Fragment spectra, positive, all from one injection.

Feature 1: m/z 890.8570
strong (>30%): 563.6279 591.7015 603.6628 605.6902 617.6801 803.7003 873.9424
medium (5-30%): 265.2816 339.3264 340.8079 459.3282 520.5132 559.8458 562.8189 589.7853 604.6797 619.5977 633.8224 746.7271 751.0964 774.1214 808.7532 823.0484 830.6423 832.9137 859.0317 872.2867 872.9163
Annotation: Ion formula probably C57H112NO5+. Retention time: 29.4 min.

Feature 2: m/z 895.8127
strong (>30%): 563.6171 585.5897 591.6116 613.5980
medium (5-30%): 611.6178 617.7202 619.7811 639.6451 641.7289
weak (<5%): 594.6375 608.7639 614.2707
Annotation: Ion formula probably C57H108NaO5+. This ion alone may not settle the call. Retention time: 29.4 min.

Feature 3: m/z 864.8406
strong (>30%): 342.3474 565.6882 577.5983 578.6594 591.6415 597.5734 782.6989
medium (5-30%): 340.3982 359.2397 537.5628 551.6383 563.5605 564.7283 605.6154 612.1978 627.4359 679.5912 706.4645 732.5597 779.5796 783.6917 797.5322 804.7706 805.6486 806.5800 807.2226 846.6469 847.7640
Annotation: Ion formula probably C55H110NO5+. This scan alone may not settle the call. Retention time: 29.4 min.

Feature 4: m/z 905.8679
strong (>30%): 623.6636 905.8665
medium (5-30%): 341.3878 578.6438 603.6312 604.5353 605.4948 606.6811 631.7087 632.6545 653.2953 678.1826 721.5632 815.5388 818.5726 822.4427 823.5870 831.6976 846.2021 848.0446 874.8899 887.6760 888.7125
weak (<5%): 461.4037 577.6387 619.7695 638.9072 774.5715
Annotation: Ion formula probably C57H113N2O5+. This ion alone may not settle the call. Retention time: 29.4 min.

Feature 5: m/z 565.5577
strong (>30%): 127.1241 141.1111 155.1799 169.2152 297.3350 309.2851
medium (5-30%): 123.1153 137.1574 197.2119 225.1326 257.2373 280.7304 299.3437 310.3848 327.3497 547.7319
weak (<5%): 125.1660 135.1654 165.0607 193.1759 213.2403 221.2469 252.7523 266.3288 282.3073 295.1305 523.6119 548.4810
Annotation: Small ions: 155.1799 C11H23+, 127.1241 C7H15N2+. Retention time: 29.4 min.

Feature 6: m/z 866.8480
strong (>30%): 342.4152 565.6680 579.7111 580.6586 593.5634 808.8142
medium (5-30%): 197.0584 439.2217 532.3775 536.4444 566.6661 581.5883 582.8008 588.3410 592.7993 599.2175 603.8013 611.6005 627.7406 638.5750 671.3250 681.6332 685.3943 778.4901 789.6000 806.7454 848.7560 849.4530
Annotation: Ion formula probably C55H110NO5+. The selected precursor is its M+2 isotope peak. Retention time: 29.4 min.

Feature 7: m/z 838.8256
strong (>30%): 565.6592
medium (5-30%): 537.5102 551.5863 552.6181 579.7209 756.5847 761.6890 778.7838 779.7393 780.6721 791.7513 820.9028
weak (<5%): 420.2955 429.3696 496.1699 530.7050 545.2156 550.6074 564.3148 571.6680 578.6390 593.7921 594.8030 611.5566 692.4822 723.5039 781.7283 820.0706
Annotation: Ion formula probably C53H108NO5+. This scan alone may not settle the call. Retention time: 29.5 min.

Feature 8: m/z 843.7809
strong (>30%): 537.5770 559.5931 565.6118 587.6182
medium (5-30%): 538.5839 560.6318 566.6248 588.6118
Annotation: Ion formula probably C53H104NaO5+. This ion alone may not settle the call. Retention time: 29.5 min.

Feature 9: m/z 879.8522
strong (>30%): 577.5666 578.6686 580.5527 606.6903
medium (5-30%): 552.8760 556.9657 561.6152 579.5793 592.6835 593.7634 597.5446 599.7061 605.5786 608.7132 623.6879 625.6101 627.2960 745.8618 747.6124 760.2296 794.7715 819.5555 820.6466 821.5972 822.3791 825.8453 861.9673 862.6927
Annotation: Ion formula probably C55H111N2O5+. This ion alone may not settle the call. Retention time: 29.5 min.

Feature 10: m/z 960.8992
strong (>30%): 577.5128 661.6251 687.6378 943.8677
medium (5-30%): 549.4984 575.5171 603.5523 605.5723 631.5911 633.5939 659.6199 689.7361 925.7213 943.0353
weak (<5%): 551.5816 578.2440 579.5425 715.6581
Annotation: Composition C61H118NO6+; not identified further. This scan alone may not settle the call. Retention time: 29.5 min.

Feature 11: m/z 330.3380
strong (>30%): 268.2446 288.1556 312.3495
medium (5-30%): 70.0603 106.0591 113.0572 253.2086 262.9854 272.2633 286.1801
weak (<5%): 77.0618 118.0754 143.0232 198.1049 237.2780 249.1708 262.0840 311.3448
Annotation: Ion formula probably C20H44NO2+. Much of the strong signal is not assigned to this ion. Retention time: 29.6 min.

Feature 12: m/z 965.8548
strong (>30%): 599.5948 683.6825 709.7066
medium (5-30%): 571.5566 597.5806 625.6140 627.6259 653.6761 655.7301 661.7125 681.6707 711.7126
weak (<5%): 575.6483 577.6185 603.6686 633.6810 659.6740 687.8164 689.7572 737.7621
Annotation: Ion formula probably C61H114NaO6+. This scan alone may not settle the call. Retention time: 29.6 min.

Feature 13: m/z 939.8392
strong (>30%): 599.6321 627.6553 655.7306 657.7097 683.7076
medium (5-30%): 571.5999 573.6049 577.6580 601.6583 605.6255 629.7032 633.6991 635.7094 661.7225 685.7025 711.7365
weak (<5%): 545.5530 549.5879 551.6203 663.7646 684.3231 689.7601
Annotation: Ion formula probably C61H111O6+. This scan alone may not settle the call. Retention time: 29.6 min.

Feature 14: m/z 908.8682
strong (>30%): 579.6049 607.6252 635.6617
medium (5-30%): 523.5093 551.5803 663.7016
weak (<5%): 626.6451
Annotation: Composition C57H114NO6+; not identified further. Retention time: 29.6 min.

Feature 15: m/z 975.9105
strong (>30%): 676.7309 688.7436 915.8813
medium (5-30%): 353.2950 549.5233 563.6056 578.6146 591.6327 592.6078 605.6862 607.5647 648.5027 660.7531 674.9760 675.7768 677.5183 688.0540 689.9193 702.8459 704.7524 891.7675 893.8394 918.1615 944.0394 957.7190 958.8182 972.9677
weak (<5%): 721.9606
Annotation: Ion formula probably C61H119N2O6+. This ion alone may not settle the call. Retention time: 29.6 min.

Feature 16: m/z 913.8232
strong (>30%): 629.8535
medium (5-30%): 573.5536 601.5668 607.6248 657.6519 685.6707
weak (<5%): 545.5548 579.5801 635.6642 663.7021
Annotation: Composition C57H110NaO6+; not identified further. This scan alone may not settle the call. Much of the strong signal is not assigned to this ion. Retention time: 29.6 min.

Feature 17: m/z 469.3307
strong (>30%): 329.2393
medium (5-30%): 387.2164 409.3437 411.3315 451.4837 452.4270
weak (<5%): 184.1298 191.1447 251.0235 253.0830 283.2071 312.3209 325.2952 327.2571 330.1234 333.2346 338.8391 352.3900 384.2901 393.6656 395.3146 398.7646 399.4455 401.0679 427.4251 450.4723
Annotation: Ion formula probably C28H46NaO4+. This scan alone may not settle the call. Much of the strong signal is not assigned to this ion. Retention time: 29.7 min.

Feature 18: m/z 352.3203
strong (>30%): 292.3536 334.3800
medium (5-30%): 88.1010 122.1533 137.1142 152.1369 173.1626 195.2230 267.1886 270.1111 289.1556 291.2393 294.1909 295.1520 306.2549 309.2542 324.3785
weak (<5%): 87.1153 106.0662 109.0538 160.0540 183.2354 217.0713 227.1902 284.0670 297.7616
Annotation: Ion formula probably C20H43NNaO2+. This ion alone may not settle the call. Much of the strong signal is not assigned to this ion. Retention time: 29.7 min.

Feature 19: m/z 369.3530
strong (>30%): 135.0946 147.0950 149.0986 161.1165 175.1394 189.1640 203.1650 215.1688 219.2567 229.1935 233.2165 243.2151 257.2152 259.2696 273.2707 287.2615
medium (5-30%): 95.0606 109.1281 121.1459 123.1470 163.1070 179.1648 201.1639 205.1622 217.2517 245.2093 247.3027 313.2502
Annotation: Composition C27H45+; not identified further. This scan alone may not settle the call. Much of the strong signal is not assigned to this ion. Retention time: 29.8 min.

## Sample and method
Organism or sample type: Homo sapiens
Mass spectrometer: LTQ Orbitrap Velos
Preparation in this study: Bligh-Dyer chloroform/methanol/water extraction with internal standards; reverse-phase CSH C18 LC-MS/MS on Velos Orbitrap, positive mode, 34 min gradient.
Time: 48 h
Material: cells
Strain: HEK293T
Treatment: viral protein NSP5 C145A mutant plasmid
Title: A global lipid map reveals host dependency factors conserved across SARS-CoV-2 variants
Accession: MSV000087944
